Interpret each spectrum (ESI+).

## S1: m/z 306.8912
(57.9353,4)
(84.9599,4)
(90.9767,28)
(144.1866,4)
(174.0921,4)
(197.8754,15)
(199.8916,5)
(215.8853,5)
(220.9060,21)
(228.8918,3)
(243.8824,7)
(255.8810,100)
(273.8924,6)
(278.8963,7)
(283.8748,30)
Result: Reads as inorganic or metal-containing ion. Confidence 0.80. RT 452 s.

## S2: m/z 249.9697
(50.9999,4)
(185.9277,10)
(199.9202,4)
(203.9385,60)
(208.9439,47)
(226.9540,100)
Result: Reads as inorganic or metal-containing ion. Confidence 0.80. RT 453 s.

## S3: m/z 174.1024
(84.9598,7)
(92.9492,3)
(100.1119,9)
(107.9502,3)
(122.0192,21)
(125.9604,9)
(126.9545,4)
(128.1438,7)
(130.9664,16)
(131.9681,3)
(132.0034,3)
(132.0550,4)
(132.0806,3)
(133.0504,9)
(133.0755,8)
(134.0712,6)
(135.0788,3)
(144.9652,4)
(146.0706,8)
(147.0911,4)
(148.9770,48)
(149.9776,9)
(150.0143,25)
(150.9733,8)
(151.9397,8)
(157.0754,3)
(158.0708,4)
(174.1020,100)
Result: Tentative composition C10H12N3+. The call may need more than this one scan. RT 454 s.

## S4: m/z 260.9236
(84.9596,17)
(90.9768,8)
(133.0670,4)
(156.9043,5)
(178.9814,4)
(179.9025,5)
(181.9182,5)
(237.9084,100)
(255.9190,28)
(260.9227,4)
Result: Reads as inorganic or metal-containing ion. Confidence 0.80. RT 455 s.

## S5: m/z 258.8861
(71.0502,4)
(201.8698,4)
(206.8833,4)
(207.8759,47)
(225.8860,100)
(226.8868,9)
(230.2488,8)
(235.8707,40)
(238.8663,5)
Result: Reads as iron adduct ion (Fe2C4H5NO5+). Confidence 0.76. RT 456 s.

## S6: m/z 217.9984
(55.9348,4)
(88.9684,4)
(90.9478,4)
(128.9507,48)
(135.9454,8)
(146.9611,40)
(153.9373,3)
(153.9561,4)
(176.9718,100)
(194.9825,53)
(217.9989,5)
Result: Reads as inorganic or metal-containing ion. Confidence 0.80. RT 456 s.

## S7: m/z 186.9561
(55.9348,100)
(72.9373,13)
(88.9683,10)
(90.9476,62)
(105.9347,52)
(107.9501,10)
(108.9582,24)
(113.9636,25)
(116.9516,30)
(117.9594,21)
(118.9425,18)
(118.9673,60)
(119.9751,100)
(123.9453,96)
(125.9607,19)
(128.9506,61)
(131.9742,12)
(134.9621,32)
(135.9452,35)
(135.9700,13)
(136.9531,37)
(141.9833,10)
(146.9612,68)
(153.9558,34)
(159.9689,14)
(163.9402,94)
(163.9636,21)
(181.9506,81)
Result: Reads as inorganic or metal-containing ion. Confidence 0.80. RT 457 s.

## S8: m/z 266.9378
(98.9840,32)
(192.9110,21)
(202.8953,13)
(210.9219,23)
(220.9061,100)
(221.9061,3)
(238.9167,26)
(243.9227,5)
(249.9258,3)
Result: Reads as inorganic or metal-containing ion. Confidence 0.80. RT 457 s.

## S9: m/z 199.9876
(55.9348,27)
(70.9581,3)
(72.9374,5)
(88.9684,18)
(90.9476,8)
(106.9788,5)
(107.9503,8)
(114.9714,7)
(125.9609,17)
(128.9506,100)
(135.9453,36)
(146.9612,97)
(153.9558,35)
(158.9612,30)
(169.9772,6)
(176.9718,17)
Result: Reads as inorganic or metal-containing ion. Confidence 0.80. RT 458 s.

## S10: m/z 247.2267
(57.0704,33) C4H9+
(71.0858,25) C5H11+
(77.9399,3)
(85.1012,27) C6H13+
(89.0596,49)
(107.0701,37) C4H11O3+
(118.0196,4)
(124.0870,100)
(128.1621,4)
(177.9678,6)
(190.0661,4)
(224.9585,6)
(237.9078,6)
Result: Ion formula C14H31O3+; adduct and structure open. Confidence 0.99. RT 458 s.

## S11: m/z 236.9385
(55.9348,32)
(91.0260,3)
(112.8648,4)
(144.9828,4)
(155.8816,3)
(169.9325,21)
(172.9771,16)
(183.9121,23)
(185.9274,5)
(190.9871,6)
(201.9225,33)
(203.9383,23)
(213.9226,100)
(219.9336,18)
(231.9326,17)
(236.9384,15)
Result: Reads as inorganic or metal-containing ion. Confidence 0.80. RT 459 s.

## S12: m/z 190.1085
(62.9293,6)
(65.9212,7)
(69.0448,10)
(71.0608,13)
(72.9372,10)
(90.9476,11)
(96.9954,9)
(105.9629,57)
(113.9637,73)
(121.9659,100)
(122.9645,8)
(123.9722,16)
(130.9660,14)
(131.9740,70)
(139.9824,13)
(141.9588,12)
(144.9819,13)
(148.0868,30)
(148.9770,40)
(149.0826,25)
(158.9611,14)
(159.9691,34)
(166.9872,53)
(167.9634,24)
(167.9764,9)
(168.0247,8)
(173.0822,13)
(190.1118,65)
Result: Losses from the precursor: NH3 to 173.0822. No confident formula. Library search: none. RT 459 s.

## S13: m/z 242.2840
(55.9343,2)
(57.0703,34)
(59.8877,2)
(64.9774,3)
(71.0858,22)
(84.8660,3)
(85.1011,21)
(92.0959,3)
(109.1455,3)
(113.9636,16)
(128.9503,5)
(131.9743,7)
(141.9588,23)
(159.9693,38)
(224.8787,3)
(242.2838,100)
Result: Ion formula C16H36N+; adduct and structure open. A better scan would help confirm this. RT 460 s.

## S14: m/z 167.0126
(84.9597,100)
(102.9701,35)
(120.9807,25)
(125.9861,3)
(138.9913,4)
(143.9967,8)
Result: Reads as inorganic or metal-containing ion. Confidence 0.80. RT 461 s.

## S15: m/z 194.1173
(58.0655,16) C3H8N+
(89.0596,2)
(107.0489,3) C7H7O+
(135.0439,55) C8H7O2+
(136.0473,2)
(148.9769,5)
(194.1174,100) precursor
Result: Ion C11H16NO2+, likely [M]+ of C11H16NO2; structure open. Confidence 0.87. RT 461 s.
Candidates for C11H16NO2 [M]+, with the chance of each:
(4-carboxyphenyl)methyl-trimethylazanium, C[N+](C)(C)Cc1ccc(C(=O)O)cc1: 55%
(3-carboxyphenyl)methyl-trimethylazanium, C[N+](C)(C)Cc1cccc(C(=O)O)c1: 6%
something else: 39%

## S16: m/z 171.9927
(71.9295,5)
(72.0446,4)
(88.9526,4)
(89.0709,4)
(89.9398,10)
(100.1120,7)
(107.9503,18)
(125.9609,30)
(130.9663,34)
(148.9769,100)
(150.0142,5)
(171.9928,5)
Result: Reads as inorganic or metal-containing ion. Confidence 0.80. RT 461 s.

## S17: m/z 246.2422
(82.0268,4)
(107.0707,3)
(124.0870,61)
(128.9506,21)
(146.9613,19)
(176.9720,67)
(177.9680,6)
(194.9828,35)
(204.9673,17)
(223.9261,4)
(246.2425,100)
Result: Ion formula C14H32NO2+; adduct and structure open. A better scan would help confirm this. RT 462 s.

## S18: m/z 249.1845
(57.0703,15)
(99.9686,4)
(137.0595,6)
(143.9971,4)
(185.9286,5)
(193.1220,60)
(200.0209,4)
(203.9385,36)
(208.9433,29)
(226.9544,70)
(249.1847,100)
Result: Tentative composition C16H25O2+. RT 464 s.

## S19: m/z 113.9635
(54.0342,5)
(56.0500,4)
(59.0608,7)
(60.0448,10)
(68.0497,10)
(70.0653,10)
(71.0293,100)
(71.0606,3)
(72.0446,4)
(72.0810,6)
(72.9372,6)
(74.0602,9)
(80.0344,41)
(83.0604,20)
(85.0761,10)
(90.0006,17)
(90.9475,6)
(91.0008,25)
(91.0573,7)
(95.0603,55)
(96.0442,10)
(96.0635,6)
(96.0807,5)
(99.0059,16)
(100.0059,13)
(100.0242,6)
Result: No confident formula. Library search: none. RT 464 s.

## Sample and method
Mass spectrometer: Q Exactive
Method: Luna 1.6 um C18 PS
Run type: blank
Project: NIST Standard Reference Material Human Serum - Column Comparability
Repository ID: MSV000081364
